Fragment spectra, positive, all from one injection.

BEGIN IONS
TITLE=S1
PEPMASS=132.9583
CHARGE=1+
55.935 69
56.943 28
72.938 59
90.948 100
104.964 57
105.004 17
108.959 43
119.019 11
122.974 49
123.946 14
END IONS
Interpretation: Likely inorganic or metal-containing ion. It comes off at 1720 s.

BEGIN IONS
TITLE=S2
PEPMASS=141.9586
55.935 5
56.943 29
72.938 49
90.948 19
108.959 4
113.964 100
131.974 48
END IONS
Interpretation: Likely inorganic or metal-containing ion. It comes off at 1722 s.

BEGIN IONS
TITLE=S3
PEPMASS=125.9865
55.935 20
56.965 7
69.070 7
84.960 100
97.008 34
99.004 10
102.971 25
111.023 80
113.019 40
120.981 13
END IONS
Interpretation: Reads as calcium adduct ion (CaC3H4NO2+). It comes off at 1720 s.

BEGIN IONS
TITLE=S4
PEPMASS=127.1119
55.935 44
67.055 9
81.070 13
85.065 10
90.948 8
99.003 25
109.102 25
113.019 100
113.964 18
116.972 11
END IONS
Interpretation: Ion C8H15O+, likely [M+H]+ of C8H14O; structure open. Some main peaks are unassigned, so the spectrum may be mixed. It comes off at 1720 s.

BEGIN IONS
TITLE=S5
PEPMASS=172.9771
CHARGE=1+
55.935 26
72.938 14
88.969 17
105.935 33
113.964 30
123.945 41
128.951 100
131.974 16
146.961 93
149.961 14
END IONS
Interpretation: Likely inorganic or metal-containing ion. It comes off at 1721 s.

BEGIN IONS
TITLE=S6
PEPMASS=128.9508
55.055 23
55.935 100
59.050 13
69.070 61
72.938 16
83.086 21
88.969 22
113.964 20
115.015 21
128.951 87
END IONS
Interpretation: Unassigned. It comes off at 1720 s.

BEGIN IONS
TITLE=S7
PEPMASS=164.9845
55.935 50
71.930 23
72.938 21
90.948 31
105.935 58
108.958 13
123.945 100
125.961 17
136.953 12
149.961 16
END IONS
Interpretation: Likely inorganic or metal-containing ion. It comes off at 1722 s.

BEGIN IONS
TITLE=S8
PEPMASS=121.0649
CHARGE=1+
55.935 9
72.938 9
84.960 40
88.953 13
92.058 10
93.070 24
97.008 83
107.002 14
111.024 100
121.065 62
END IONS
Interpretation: Best ion formula, uncertain: C8H9O+. This spectrum alone may not be enough to confirm it. Some main peaks are unassigned, so the spectrum may be mixed. It comes off at 1722 s.

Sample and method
Species: Pavona decussata
Mass spectrometer: ThermoTM Q-ExactiveTM mass spectrometer
Preparation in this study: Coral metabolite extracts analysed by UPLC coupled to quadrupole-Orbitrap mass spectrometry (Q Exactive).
Material: coral
Title: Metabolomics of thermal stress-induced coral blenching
